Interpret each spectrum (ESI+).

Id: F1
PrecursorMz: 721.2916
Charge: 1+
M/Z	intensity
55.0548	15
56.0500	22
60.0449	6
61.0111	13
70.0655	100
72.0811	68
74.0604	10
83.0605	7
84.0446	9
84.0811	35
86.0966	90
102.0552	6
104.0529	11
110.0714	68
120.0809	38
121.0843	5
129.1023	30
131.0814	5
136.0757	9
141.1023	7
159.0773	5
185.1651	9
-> No confident formula. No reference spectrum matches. tR 3.9 min.

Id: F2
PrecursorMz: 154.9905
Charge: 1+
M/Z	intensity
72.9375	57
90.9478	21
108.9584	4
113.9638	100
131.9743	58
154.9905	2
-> Reads as inorganic or metal-containing ion. tR 3.5 min.

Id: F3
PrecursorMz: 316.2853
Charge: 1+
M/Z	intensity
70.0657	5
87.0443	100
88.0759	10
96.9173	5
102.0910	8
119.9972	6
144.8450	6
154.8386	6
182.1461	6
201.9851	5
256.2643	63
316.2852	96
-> Tentatively 2-[dodecyl(2-hydroxyethyl)amino]ethyl acetate, CCCCCCCCCCCCN(CCO)CCOC(C)=O or a related isomer (C18H37NO3, [M+H]+). tR 4.5 min.
Chance of each structure for C18H37NO3 [M+H]+: 2-[dodecyl(2-hydroxyethyl)amino]ethyl acetate, CCCCCCCCCCCCN(CCO)CCOC(C)=O: 0.57; not listed: 0.43
Peak assignments: m/z 316.2852 precursor; m/z 256.2643 C16H34NO+ (loss of C2H4O2); m/z 102.0910 C5H12NO+; m/z 88.0759 C4H10NO+; m/z 87.0443 C4H7O2+; m/z 70.0657 C4H8N+

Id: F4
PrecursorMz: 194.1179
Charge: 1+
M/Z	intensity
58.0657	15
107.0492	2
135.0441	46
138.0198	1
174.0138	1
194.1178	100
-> [M]+ of C11H16NO2; best candidate, uncertain: (4-carboxyphenyl)methyl-trimethylazanium, C[N+](C)(C)Cc1ccc(C(=O)O)cc1. tR 2.5 min.
Chance of each structure for C11H16NO2 [M]+: (4-carboxyphenyl)methyl-trimethylazanium, C[N+](C)(C)Cc1ccc(C(=O)O)cc1: 0.58; (3-carboxyphenyl)methyl-trimethylazanium, C[N+](C)(C)Cc1cccc(C(=O)O)c1: 0.06; not listed: 0.36
Peak assignments: m/z 194.1178 precursor; m/z 135.0441 C8H7O2+ (loss of C3H9N); m/z 58.0657 C3H8N+

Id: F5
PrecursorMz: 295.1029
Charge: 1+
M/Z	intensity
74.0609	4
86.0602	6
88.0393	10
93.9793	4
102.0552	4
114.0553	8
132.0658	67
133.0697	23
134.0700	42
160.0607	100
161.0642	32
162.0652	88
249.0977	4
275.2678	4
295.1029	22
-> Tentative composition C10H17N2O8+. The selected precursor is its M+2 isotope peak. tR 0.9 min.

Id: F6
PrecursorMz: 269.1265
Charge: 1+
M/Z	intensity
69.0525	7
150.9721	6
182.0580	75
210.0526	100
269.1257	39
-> Tentative composition C14H18N2NaO2+. tR 1.2 min.
Peak assignments: m/z 269.1257 precursor; m/z 210.0526 C11H9NNaO2+ (loss of C3H9N); m/z 182.0580 C10H9NNaO+ (loss of C4H9NO)

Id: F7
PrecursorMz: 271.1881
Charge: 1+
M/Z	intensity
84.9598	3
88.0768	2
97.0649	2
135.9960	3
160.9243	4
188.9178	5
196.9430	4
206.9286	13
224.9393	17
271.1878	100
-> Reads as inorganic or metal-containing ion. tR 4.0 min.

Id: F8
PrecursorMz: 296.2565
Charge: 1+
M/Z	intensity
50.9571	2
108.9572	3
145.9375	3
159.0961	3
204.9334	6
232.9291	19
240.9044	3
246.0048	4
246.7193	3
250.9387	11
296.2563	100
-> Reads as inorganic or metal-containing ion. This scan alone may not settle the call. tR 4.2 min.

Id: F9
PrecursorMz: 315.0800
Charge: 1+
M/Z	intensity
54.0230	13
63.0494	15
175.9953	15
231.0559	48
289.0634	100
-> [M+Na]+ of C10H16N2O8, probably EDTA, O=C(O)CN(CCN(CC(=O)O)CC(=O)O)CC(=O)O. This ion alone may not settle the call. tR 0.8 min.
Peak assignments: m/z 289.0634 C8H14N2NaO8+ (loss of C2H2); m/z 175.9953 C5H4O7+•

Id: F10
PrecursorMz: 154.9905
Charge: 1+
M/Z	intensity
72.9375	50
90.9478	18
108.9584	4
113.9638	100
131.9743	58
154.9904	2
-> Reads as inorganic or metal-containing ion. tR 2.4 min.

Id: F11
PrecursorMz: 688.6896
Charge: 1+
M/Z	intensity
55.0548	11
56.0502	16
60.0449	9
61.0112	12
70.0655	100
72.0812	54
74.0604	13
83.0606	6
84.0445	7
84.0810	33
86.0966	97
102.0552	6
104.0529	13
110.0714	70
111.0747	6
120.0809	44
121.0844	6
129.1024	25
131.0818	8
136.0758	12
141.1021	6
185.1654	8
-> No confident formula. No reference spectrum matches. tR 3.9 min.

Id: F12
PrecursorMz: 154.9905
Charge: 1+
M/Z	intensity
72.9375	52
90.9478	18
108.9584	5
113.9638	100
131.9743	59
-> Reads as inorganic or metal-containing ion. tR 4.5 min.

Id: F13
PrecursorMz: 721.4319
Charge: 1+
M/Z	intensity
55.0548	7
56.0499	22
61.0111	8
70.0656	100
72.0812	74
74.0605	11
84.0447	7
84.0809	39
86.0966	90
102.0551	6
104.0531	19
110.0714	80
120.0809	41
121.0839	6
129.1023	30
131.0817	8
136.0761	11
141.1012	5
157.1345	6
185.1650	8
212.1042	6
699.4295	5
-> No confident formula. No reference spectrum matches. tR 3.9 min.

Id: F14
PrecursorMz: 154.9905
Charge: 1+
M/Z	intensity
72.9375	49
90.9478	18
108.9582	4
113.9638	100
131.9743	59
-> Reads as inorganic or metal-containing ion. tR 2.9 min.

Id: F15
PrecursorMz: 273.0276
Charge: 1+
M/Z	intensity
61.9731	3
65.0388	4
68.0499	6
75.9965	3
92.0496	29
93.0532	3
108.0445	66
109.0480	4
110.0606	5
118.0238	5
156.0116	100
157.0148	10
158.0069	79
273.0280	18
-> No confident formula. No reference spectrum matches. tR 2.5 min.

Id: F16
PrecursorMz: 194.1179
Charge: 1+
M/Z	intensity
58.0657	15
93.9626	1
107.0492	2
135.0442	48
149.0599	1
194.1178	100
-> [M]+ of C11H16NO2; best candidate, uncertain: (4-carboxyphenyl)methyl-trimethylazanium, C[N+](C)(C)Cc1ccc(C(=O)O)cc1. tR 3.5 min.
Chance of each structure for C11H16NO2 [M]+: (4-carboxyphenyl)methyl-trimethylazanium, C[N+](C)(C)Cc1ccc(C(=O)O)cc1: 0.58; (3-carboxyphenyl)methyl-trimethylazanium, C[N+](C)(C)Cc1cccc(C(=O)O)c1: 0.06; not listed: 0.36
Peak assignments: m/z 194.1178 precursor; m/z 135.0442 C8H7O2+ (loss of C3H9N); m/z 58.0657 C3H8N+

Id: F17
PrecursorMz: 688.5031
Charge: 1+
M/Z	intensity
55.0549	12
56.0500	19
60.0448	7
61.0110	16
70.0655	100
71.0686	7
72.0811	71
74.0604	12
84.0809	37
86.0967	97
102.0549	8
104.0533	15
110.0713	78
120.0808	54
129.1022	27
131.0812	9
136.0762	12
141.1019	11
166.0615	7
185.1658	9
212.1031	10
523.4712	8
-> No confident formula. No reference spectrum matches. tR 3.9 min.

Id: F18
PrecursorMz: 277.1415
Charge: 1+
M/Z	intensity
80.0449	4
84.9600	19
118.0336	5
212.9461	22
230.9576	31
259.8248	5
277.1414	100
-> The ion is C14H22NaO4+. This ion alone may not settle the call. tR 4.1 min.

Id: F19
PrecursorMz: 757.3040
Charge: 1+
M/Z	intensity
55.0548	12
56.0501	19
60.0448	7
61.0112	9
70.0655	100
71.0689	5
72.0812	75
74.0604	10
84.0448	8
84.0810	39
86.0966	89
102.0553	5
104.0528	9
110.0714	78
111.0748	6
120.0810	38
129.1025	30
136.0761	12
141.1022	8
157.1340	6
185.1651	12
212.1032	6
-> No confident formula. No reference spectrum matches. tR 3.9 min.

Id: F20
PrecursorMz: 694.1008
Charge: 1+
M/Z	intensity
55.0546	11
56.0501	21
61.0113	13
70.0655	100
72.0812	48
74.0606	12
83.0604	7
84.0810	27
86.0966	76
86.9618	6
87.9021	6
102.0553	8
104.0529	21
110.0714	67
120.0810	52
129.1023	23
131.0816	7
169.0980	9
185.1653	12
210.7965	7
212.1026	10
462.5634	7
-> No confident formula. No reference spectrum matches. tR 3.8 min.

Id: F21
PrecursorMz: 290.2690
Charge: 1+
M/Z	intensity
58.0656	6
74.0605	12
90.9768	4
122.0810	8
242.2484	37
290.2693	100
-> Ion C16H36NO3+, likely [M+H]+ of C16H35NO3; structure open. tR 4.3 min.
Peak assignments: m/z 290.2693 precursor; m/z 242.2484 C15H32NO+ (loss of CH4O2); m/z 122.0810 C4H12NO3+; m/z 74.0605 C3H8NO+; m/z 58.0656 C3H8N+

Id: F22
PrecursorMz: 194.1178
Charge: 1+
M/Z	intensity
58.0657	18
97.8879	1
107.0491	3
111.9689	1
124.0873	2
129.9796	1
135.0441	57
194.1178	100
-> [M]+ of C11H16NO2; best candidate, uncertain: (4-carboxyphenyl)methyl-trimethylazanium, C[N+](C)(C)Cc1ccc(C(=O)O)cc1. tR 4.5 min.
Chance of each structure for C11H16NO2 [M]+: (4-carboxyphenyl)methyl-trimethylazanium, C[N+](C)(C)Cc1ccc(C(=O)O)cc1: 0.58; (3-carboxyphenyl)methyl-trimethylazanium, C[N+](C)(C)Cc1cccc(C(=O)O)c1: 0.06; not listed: 0.36
Peak assignments: m/z 194.1178 precursor; m/z 135.0441 C8H7O2+ (loss of C3H9N); m/z 107.0491 C7H7O+ (loss of C4H9NO); m/z 58.0657 C3H8N+

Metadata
Organism or sample type: Homo sapiens
Mass spectrometer: Q Exactive
Sample metadata: material: blood plasma; clinical group: rheumatoid arthritis; time: 14 days after diet start; treatment: Rox diet
Title: Pilot Data - Human Rheumatoid arthritis
Keywords: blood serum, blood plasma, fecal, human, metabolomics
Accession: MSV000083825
